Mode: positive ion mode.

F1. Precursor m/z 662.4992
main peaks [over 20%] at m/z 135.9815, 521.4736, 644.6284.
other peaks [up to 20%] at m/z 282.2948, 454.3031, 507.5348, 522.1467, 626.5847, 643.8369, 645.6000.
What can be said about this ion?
Likely inorganic or metal-containing ion. A better scan would help confirm this. RT = 20.0 min

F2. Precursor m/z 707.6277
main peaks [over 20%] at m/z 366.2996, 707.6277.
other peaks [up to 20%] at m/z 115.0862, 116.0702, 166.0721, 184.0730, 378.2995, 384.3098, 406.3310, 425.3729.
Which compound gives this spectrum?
Tentative composition C43H83N2O5+. RT = 20.0 min.
Chance of each structure for C43H82N2O5 [M+H]+: 41% CCCCCCCCC=CCCCCCCCC(=O)OC(CCCCCCCCCCC)CCCCCCCC(=O)NC(CCCN)C(=O)O; 5% CCCCCCCCC=CC(CCCCCCC(=O)NC(CCCN)C(=O)O)OC(=O)CCCCCCCCCCCCCCCCCCC; 54% something else
Peak assignments: 115.0862 C5H11N2O+; 116.0702 C5H10NO2+; 184.0730 C9H12O4+•; 366.2996 C22H40NO3+; 378.2995 C23H40NO3+; 384.3098 C22H42NO4+; 406.3310 C25H44NO3+; 425.3729 C25H49N2O3+; 707.6277 C43H83N2O5+ precursor

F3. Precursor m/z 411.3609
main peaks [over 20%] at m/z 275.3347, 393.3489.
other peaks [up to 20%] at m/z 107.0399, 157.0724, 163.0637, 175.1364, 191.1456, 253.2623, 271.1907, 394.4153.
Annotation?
Likely formula C29H46O ([M+H]+, ion C29H47O+). RT = 20.0 min.
Chance of each structure for C29H46O [M+H]+: 36% 4,4-Dimethylcholesta-8,14,24-trienol, CC(C)=CCCC(C)C1CC=C2C3=C(CCC21C)C1(C)CCC(O)C(C)(C)C1CC3; 64% something else
Peak assignments: 393.3489 C29H45+ (H2O lost)

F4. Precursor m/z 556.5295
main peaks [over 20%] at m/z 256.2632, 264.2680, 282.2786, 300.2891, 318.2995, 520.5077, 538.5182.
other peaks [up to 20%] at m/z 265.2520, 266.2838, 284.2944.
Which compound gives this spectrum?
Probably Cer 34:0;O3, C34H69NO4, as [M+H]+. RT = 20.0 min.
Peak assignments: 256.2632 C16H34NO+; 264.2680 C18H34N+; 265.2520 C18H33O+; 266.2838 C18H36N+; 282.2786 C18H36NO+; 284.2944 C18H38NO+; 300.2891 C18H38NO2+; 318.2995 C18H40NO3+; 520.5077 C34H66NO2+ (2 H2O lost); 538.5182 C34H68NO3+ (H2O lost)

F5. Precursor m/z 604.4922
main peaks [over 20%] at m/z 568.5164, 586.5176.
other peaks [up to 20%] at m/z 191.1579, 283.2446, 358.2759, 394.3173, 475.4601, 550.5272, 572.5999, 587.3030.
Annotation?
Ion formula C37H66NO5+; adduct and structure open. A better scan would help confirm this. Some main peaks are unassigned, so the spectrum may be mixed. RT = 20.1 min

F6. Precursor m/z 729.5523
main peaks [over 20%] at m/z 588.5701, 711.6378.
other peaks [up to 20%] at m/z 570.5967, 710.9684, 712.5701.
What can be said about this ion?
Tentatively the lipid PE-Cer 38:3;O3 (C40H77N2O7P, [M+H]+). A better scan would help confirm this. RT = 20.1 min.
Peak assignments: 588.5701 C39H74NO2+

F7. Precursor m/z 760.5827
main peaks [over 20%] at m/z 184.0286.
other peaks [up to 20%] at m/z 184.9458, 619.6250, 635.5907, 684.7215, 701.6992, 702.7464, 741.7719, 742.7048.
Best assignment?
Tentative composition C42H83NO8P+. Likely class: Glycerophospholipids. RT = 20.1 min.
Peak assignments: 184.0286 C8H9O3P+•

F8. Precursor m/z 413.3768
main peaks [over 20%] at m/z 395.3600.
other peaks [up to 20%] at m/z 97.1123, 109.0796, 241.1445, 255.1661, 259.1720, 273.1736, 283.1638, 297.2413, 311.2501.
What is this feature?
Tentative composition C29H49O+. A better scan would help confirm this. Some main peaks are unassigned, so the spectrum may be mixed. RT = 20.2 min

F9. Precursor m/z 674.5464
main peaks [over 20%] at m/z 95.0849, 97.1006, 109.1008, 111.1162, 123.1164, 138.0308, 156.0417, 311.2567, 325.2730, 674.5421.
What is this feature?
Likely formula C38H76NO6P ([M+H]+, ion C38H77NO6P+). RT = 20.2 min.
Peak assignments: 95.0849 C7H11+; 97.1006 C7H13+; 109.1008 C8H13+; 111.1162 C8H15+; 123.1164 C9H15+; 138.0308 C3H9NO3P+; 156.0417 C3H11NO4P+; 311.2567 C19H35O3+; 325.2730 C20H37O3+; 674.5421 C38H77NO6P+ precursor

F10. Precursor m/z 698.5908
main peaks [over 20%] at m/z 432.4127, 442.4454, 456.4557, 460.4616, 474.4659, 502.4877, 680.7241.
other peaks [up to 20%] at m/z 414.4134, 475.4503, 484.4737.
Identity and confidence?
Ion formula C41H80NO7+; adduct and structure open. A better scan would help confirm this. RT = 20.3 min

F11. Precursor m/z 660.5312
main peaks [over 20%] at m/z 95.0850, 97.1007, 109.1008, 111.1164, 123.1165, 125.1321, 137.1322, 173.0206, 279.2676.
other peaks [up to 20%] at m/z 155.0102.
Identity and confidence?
Tentatively the lipid PE O-32:2 (C37H74NO6P, [M+H]+). RT = 20.4 min.
Peak assignments: 95.0850 C7H11+; 97.1007 C7H13+; 109.1008 C8H13+; 111.1164 C8H15+; 123.1165 C9H15+; 125.1321 C9H17+; 137.1322 C10H17+; 155.0102 C3H8O5P+; 173.0206 C3H10O6P+; 279.2676 C19H35O+

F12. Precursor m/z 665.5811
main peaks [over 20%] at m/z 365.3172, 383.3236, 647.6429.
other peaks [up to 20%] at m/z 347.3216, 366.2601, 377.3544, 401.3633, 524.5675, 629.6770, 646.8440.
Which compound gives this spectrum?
Ion formula C40H77N2O5+; adduct and structure open. A better scan would help confirm this. Some main peaks are unassigned, so the spectrum may be mixed. RT = 20.4 min

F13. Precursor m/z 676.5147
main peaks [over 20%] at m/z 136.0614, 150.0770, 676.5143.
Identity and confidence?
Likely inorganic or metal-containing ion. A better scan would help confirm this. RT = 20.4 min

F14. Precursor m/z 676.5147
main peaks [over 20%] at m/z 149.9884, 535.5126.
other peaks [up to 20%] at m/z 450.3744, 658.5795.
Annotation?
Likely inorganic or metal-containing ion. A better scan would help confirm this. RT = 20.5 min

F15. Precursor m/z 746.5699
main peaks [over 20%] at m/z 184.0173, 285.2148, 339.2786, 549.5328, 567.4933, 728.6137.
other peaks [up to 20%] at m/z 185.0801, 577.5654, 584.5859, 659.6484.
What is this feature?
Tentative composition C41H81NO8P+. A better scan would help confirm this. RT = 20.5 min

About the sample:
Source given for the study: soil microbial community
MS platform: LTQ Orbitrap Velos Pro
Study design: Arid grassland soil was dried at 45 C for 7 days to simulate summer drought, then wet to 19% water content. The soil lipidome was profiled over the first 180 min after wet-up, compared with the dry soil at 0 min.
Run details: material: arid grassland soil; method: LC-MS/MS positive mode, reversed-phase lipidomics; treatment: rewetting with water to 19% gravimetric water; time: 30 min after wet-up
Project: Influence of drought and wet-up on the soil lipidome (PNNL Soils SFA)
